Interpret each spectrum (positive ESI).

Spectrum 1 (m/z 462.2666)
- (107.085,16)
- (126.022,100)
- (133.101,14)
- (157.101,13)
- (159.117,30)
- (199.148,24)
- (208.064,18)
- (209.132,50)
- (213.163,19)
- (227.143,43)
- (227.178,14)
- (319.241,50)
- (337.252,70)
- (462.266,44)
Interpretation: Ion formula probably C26H40NO4S+. Elutes at 246 s.
Peaks:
- 107.085 C8H11+
- 126.022 C2H8NO3S+
- 133.101 C10H13+
- 157.101 C12H13+
- 159.117 C12H15+
- 199.148 C15H19+
- 208.064 C7H14NO4S+
- 209.132 C16H17+
- 213.163 C16H21+
- 227.143 C16H19O+
- 319.241 C24H31+
- 337.252 C24H33O+
- 462.266 C26H40NO4S+ (precursor)

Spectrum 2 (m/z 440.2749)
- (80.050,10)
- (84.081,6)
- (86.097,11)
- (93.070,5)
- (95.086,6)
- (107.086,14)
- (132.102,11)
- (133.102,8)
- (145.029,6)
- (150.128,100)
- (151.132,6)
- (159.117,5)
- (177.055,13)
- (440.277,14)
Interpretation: Formula candidates: C22H38N3O6+ 0.49. Small ions: 159.117 C12H15+, 150.128 C10H16N+, 133.102 C10H13+, 132.102 C6H14NO2+, 107.086 C8H11+, 95.086 C7H11+, 93.070 C7H9+, 86.097 C5H12N+, 84.081 C5H10N+, 80.050 C5H6N+. Elutes at 246 s.

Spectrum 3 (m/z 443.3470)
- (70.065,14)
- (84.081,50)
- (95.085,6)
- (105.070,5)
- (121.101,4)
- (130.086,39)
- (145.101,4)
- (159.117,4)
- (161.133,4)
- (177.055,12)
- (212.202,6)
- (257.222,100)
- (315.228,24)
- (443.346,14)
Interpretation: C24H47N2O5+; most likely C24H46N2O5 as [M+H]+. No structure assigned. A better scan would help confirm this. Elutes at 246 s.
Peaks:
- 70.065 C4H8N+
- 84.081 C5H10N+
- 95.085 C7H11+
- 105.070 C8H9+
- 121.101 C9H13+
- 130.086 C6H12NO2+
- 145.101 C11H13+
- 159.117 C12H15+
- 161.133 C12H17+
- 177.055 C10H9O3+
- 257.222 C14H29N2O2+
- 315.228 C16H31N2O4+
- 443.346 C24H47N2O5+ (precursor)

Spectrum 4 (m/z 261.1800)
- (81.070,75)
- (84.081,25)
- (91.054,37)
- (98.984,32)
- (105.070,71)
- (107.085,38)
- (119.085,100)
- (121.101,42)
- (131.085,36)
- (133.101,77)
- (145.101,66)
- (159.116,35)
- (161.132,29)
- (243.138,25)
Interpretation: Formula candidates: C12H25N2O4+ 0.26. Small ions: 84.081 C5H10N+, 81.070 C6H9+. Often a marker: 84.081 (lysine or pipecolate immonium); isomers are possible. Elutes at 247 s.

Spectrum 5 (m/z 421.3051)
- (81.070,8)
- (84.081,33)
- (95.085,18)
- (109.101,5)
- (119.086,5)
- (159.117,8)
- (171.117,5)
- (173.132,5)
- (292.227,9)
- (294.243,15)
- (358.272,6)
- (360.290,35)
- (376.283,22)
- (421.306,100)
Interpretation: Ion formula probably C24H41N2O4+. Elutes at 250 s.
Peaks:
- 81.070 C6H9+
- 84.081 C5H10N+
- 95.085 C7H11+
- 109.101 C8H13+
- 119.086 C9H11+
- 159.117 C12H15+
- 171.117 C13H15+
- 173.132 C13H17+
- 292.227 C18H30NO2+
- 294.243 C18H32NO2+
- 358.272 C23H36NO2+
- 360.290 C23H38NO2+
- 376.283 C23H38NO3+
- 421.306 C24H41N2O4+ (precursor)

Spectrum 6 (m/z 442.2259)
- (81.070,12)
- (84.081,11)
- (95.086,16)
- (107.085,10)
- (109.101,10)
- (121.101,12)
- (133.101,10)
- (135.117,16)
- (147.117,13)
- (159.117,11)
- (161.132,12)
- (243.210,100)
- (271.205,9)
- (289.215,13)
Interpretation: Formula candidates: C22H36NO6S+ 0.29. Small ions: 161.132 C12H17+, 159.117 C12H15+, 147.117 C11H15+, 135.117 C10H15+, 133.101 C10H13+, 121.101 C9H13+, 109.101 C8H13+, 107.085 C8H11+, 95.086 C7H11+, 84.081 C5H10N+, 81.070 C6H9+. Elutes at 251 s.

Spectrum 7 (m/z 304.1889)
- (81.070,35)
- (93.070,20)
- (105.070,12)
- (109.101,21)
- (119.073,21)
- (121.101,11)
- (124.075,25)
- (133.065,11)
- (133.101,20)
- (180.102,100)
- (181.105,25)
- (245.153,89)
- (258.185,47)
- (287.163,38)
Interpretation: Ion formula probably C18H26NO3+. Possibly formed in the source. Elutes at 252 s.
Peaks:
- 81.070 C6H9+
- 93.070 C7H9+
- 105.070 C8H9+
- 109.101 C8H13+
- 119.073 C8H9N+•
- 121.101 C9H13+
- 124.075 C7H10NO+
- 133.065 C9H9O+
- 133.101 C10H13+
- 180.102 C10H14NO2+
- 245.153 C16H21O2+
- 258.185 C17H24NO+
- 287.163 C18H23O3+

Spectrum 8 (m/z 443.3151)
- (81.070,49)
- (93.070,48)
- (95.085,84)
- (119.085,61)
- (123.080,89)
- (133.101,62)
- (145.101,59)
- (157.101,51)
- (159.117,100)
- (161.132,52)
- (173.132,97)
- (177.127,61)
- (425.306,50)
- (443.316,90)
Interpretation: Losses from the precursor: H2O to 425.306. Small ions: 173.132 C13H17+, 161.132 C12H17+, 159.117 C12H15+, 157.101 C12H13+, 145.101 C11H13+, 133.101 C10H13+, 123.080 C8H11O+, 119.085 C9H11+, 95.085 C7H11+, 93.070 C7H9+, 81.070 C6H9+. Elutes at 252 s.

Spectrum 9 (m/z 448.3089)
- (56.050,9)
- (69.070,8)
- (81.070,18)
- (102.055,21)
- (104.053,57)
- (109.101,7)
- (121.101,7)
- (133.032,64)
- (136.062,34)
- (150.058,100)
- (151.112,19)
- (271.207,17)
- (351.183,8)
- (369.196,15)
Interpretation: Formula candidates: C23H46NO5S+ 0.35. Small ions: 151.112 C10H15O+, 136.062 C5H6N5+, 121.101 C9H13+, 109.101 C8H13+, 102.055 C4H8NO2+, 81.070 C6H9+, 69.070 C5H9+, 56.050 C3H6N+. Often a marker: 136.062 (protonated adenine); isomers are possible. Elutes at 252 s.

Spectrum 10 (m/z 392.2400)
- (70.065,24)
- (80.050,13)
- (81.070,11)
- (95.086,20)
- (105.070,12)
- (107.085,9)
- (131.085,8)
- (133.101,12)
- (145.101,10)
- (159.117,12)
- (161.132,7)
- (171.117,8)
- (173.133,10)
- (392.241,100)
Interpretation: Ion formula probably C20H35NNaO5+. Another ion of the same compound would help confirm this. Elutes at 252 s.
Peaks:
- 70.065 C4H8N+
- 80.050 C5H6N+
- 81.070 C6H9+
- 95.086 C7H11+
- 105.070 C8H9+
- 107.085 C8H11+
- 131.085 C10H11+
- 133.101 C10H13+
- 145.101 C11H13+
- 159.117 C12H15+
- 161.132 C12H17+
- 171.117 C13H15+
- 173.133 C13H17+
- 392.241 C20H35NNaO5+ (precursor)

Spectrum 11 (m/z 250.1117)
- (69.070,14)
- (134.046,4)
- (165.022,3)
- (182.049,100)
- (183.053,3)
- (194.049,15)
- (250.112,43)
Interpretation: [M+H]+ of C11H15N5S; best candidate, uncertain: N-(3-methylbut-2-enyl)-2-methylsulfanyl-7H-purin-6-amine, CSc1nc(NCC=C(C)C)c2[nH]cnc2n1. Elutes at 253 s.
Candidates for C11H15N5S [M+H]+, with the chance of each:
- N-(3-methylbut-2-enyl)-2-methylsulfanyl-7H-purin-6-amine, CSc1nc(NCC=C(C)C)c2[nH]cnc2n1: 0.62
- none of these: 0.38
Peaks:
- 69.070 C5H9+
- 134.046 C5H4N5+
- 182.049 C6H8N5S+
- 194.049 C7H8N5S+
- 250.112 C11H16N5S+ (precursor)

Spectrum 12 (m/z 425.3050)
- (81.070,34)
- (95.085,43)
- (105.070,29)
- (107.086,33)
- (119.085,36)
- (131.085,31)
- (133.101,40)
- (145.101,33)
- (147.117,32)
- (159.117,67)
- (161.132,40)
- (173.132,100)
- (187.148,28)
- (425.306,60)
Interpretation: Small ions: 173.132 C13H17+, 161.132 C12H17+, 159.117 C12H15+, 147.117 C11H15+, 145.101 C11H13+, 133.101 C10H13+, 131.085 C10H11+, 119.085 C9H11+, 107.086 C8H11+, 105.070 C8H9+, 95.085 C7H11+, 81.070 C6H9+. Elutes at 253 s.

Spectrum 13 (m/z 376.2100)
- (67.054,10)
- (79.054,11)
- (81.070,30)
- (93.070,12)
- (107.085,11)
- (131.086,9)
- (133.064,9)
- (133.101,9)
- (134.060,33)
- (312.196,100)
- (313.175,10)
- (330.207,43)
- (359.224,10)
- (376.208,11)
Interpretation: Ion formula probably C21H30NO5+. Elutes at 253 s.
Peaks:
- 67.054 C5H7+
- 79.054 C6H7+
- 81.070 C6H9+
- 93.070 C7H9+
- 107.085 C8H11+
- 131.086 C10H11+
- 133.064 C9H9O+
- 133.101 C10H13+
- 134.060 C8H8NO+
- 312.196 C20H26NO2+
- 330.207 C20H28NO3+
- 376.208 C21H30NO5+ (precursor)

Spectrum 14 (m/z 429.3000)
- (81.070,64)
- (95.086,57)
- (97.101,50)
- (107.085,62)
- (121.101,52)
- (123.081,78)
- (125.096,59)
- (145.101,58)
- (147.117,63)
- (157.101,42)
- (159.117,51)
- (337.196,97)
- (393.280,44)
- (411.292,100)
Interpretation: Ion formula C27H41O4+; adduct and structure open. Elutes at 254 s.
Peaks:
- 81.070 C6H9+
- 95.086 C7H11+
- 97.101 C7H13+
- 107.085 C8H11+
- 121.101 C9H13+
- 123.081 C8H11O+
- 125.096 C8H13O+
- 145.101 C11H13+
- 147.117 C11H15+
- 157.101 C12H13+
- 159.117 C12H15+

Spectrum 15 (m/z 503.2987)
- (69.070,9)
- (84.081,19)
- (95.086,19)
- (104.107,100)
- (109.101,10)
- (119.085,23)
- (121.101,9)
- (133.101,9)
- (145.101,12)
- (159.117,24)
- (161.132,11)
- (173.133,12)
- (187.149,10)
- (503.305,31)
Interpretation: Small ions: 173.133 C13H17+, 161.132 C12H17+, 159.117 C12H15+, 145.101 C11H13+, 133.101 C10H13+, 121.101 C9H13+, 119.085 C9H11+, 109.101 C8H13+, 104.107 C5H14NO+, 95.086 C7H11+, 84.081 C5H10N+, 69.070 C5H9+. Often a marker: 104.107 (choline), 84.081 (lysine or pipecolate immonium); isomers are possible. Elutes at 254 s.

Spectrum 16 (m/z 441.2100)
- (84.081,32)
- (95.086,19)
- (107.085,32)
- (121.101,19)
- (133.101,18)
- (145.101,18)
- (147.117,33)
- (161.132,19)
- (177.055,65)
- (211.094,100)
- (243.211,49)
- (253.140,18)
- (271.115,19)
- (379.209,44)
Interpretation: Small ions: 161.132 C12H17+, 147.117 C11H15+, 145.101 C11H13+, 133.101 C10H13+, 121.101 C9H13+, 107.085 C8H11+, 95.086 C7H11+, 84.081 C5H10N+. Often a marker: 84.081 (lysine or pipecolate immonium); isomers are possible. Elutes at 255 s.

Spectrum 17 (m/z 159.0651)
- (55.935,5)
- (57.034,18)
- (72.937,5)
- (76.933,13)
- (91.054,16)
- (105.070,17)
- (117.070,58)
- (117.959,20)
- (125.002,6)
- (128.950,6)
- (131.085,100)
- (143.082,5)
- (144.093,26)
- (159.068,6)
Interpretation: Ion formula probably C7H11O4+. A better scan would help confirm this. Elutes at 257 s.

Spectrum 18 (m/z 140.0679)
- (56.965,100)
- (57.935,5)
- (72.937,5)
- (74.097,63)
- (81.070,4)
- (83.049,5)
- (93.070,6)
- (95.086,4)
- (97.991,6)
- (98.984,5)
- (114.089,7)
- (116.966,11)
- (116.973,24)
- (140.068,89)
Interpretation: Ion formula probably C5H11NNaO2+. This spectrum alone may not be enough to confirm it. Much of the strong signal is not assigned to this ion. Elutes at 257 s.

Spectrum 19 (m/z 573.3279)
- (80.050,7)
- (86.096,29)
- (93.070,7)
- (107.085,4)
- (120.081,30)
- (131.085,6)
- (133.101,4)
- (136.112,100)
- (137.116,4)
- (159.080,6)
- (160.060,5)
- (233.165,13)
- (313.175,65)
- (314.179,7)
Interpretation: C30H45N4O7+; most likely C30H44N4O7 as [M+H]+. No structure assigned. Elutes at 257 s.
Peaks:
- 80.050 C5H6N+
- 86.096 C5H12N+
- 93.070 C7H9+
- 107.085 C8H11+
- 120.081 C8H10N+
- 131.085 C10H11+
- 136.112 C9H14N+
- 159.080 C11H11O+
- 160.060 C6H10NO4+
- 233.165 C14H21N2O+
- 313.175 C15H25N2O5+

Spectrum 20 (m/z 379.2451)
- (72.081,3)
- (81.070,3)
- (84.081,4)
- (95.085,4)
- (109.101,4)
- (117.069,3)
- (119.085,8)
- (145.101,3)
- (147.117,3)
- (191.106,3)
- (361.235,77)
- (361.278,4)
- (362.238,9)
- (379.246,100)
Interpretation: C20H36NaO5+; most likely C20H36O5 as [M+Na]+. No structure assigned. Elutes at 258 s.
Peaks:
- 95.085 C7H11+
- 109.101 C8H13+
- 119.085 C9H11+
- 145.101 C11H13+
- 361.235 C20H34NaO4+
- 379.246 C20H36NaO5+ (precursor)

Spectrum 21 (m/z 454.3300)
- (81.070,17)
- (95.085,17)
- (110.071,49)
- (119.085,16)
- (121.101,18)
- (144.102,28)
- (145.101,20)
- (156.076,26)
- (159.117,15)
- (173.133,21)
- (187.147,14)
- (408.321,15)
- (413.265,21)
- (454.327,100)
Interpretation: Small ions: 173.133 C13H17+, 159.117 C12H15+, 156.076 C6H10N3O2+, 145.101 C11H13+, 144.102 C7H14NO2+, 121.101 C9H13+, 119.085 C9H11+, 110.071 C5H8N3+, 95.085 C7H11+, 81.070 C6H9+. Often a marker: 110.071 (histidine immonium); isomers are possible. Elutes at 259 s.

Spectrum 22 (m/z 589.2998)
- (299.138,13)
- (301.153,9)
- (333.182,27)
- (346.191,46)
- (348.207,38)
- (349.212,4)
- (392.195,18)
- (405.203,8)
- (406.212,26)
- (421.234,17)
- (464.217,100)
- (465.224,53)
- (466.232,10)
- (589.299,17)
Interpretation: C33H41N4O6+; most likely C33H40N4O6 as [M+H]+. No structure assigned. Class: Tetrapyrroles and derivatives. Elutes at 261 s.
Candidates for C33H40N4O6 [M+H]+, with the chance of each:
- CC=C1C(=CC2=NC(=Cc3[nH]c(CC4NC(=O)C(CC)=C4C)c(C)c3CCC(=O)O)C(CCC(=O)O)=C2C)NC(=O)C1C (in silico): 0.10
- none of these: 0.90
Peaks:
- 299.138 C17H19N2O3+
- 301.153 C17H21N2O3+
- 333.182 C21H23N3O+•
- 346.191 C22H24N3O+
- 348.207 C22H26N3O+
- 392.195 C23H26N3O3+
- 405.203 C21H29N2O6+
- 406.212 C24H28N3O3+
- 421.234 C22H33N2O6+
- 464.217 C26H30N3O5+
- 465.224 C26H31N3O5+•
- 466.232 C26H32N3O5+
- 589.299 C33H41N4O6+ (precursor)

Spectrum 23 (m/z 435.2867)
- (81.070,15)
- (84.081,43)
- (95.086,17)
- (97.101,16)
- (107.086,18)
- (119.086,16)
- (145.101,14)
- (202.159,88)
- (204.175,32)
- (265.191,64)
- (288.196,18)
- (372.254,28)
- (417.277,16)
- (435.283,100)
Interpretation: Losses from the precursor: H2O to 417.277. Small ions: 145.101 C11H13+, 119.086 C9H11+, 107.086 C8H11+, 97.101 C7H13+, 95.086 C7H11+, 84.081 C5H10N+, 81.070 C6H9+. Often a marker: 84.081 (lysine or pipecolate immonium); isomers are possible. Elutes at 261 s.

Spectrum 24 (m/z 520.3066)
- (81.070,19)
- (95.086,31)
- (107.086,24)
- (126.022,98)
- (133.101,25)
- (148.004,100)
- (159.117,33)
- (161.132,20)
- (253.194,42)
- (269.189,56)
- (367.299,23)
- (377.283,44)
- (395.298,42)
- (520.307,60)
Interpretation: C27H47NNaO5S+; most likely C27H47NO5S as [M+Na]+. No structure assigned. A better scan would help confirm this. Elutes at 262 s.
Candidates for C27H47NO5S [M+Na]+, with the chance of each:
- CC(CCC(=O)NCCS(=O)(=O)O)C1CCC2C1(C)CCC1C3(C)CCCCC3CC(O)C12C: 0.08
- COC1CCC2(C)C(CCC3C2CCC2(C)C(C(C)CCC(=O)NCCS(=O)(=O)O)CCC32)C1 (in silico): 0.06
- CC1CCC2(C)C(C1)CC(O)C1C2CCC2(C)C(C(C)CCC(=O)NCCS(=O)(=O)O)CCC12: 0.04
- CC(CCCC(=O)NCCS(=O)(=O)O)C1CCC2C3CCC4CC(O)CCC4(C)C3CCC12C (in silico): 0.04
- CC(CCC(=O)NCCS(=O)(=O)O)C1CCC2C3CC(C)C4CC(O)CCC4(C)C3CCC12C: 0.04
- none of these: 0.74
Peaks:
- 81.070 C6H9+
- 95.086 C7H11+
- 107.086 C8H11+
- 126.022 C2H8NO3S+
- 133.101 C10H13+
- 148.004 C2H7NNaO3S+
- 159.117 C12H15+
- 161.132 C12H17+
- 269.189 C19H25O+
- 377.283 C22H42NaOS+
- 395.298 C24H43O2S+
- 520.307 C27H47NNaO5S+ (precursor)

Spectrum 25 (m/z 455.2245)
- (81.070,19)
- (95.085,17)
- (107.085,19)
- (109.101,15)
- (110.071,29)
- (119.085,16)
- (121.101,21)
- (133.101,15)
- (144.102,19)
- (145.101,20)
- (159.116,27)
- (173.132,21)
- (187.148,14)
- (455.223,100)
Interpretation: Formula candidates: C19H31N6O7+ 0.26. Small ions: 173.132 C13H17+, 159.116 C12H15+, 145.101 C11H13+, 144.102 C7H14NO2+, 133.101 C10H13+, 121.101 C9H13+, 119.085 C9H11+, 110.071 C5H8N3+, 109.101 C8H13+, 107.085 C8H11+, 95.085 C7H11+, 81.070 C6H9+. Often a marker: 110.071 (histidine immonium); isomers are possible. Elutes at 262 s.

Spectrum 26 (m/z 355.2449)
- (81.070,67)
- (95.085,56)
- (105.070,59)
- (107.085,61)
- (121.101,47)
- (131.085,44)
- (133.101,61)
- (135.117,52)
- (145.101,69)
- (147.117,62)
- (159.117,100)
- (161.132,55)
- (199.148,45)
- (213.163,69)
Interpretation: Formula candidates: C24H35S+ 0.11. Small ions: 161.132 C12H17+, 159.117 C12H15+, 147.117 C11H15+, 145.101 C11H13+, 135.117 C10H15+, 133.101 C10H13+, 131.085 C10H11+, 121.101 C9H13+, 107.085 C8H11+, 105.070 C8H9+, 95.085 C7H11+, 81.070 C6H9+. Elutes at 263 s.

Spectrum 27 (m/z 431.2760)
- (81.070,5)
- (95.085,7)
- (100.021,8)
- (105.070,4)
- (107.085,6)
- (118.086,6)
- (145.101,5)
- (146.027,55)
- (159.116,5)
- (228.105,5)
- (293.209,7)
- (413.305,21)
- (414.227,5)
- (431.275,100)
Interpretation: Ion formula probably C24H40NaO5+. Elutes at 264 s.

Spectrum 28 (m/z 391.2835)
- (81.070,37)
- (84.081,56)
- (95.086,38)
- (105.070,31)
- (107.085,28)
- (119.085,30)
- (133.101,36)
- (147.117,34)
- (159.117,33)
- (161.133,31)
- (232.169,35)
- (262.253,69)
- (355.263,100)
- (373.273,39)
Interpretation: Losses from the precursor: H2O to 373.273, 2 H2O to 355.263. Small ions: 161.133 C12H17+, 159.117 C12H15+, 147.117 C11H15+, 133.101 C10H13+, 119.085 C9H11+, 107.085 C8H11+, 105.070 C8H9+, 95.086 C7H11+, 84.081 C5H10N+, 81.070 C6H9+. Often a marker: 84.081 (lysine or pipecolate immonium); isomers are possible. Elutes at 264 s.

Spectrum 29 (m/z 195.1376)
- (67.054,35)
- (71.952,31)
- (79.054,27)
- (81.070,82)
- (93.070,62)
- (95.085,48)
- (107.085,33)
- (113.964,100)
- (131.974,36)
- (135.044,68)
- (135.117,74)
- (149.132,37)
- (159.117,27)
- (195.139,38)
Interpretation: Ion formula C12H19O2+; adduct and structure open. Elutes at 265 s.
Peaks:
- 67.054 C5H7+
- 79.054 C6H7+
- 81.070 C6H9+
- 93.070 C7H9+
- 95.085 C7H11+
- 107.085 C8H11+
- 135.117 C10H15+
- 149.132 C11H17+
- 159.117 C12H15+
- 195.139 C12H19O2+ (precursor)

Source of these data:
Organism: Mus musculus
Mass spectrometer: Q Exactive
Latitude and longitude as deposited: 42.06 N, 87.67 W
Extract: methanol-water (1:1)
Method: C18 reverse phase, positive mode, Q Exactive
Strain: C57BL/6N
Material: stool
Treatment: BBS (control)
Sleep: ad libitum
Time: necropsy
Data set: ONR Primary - Stool
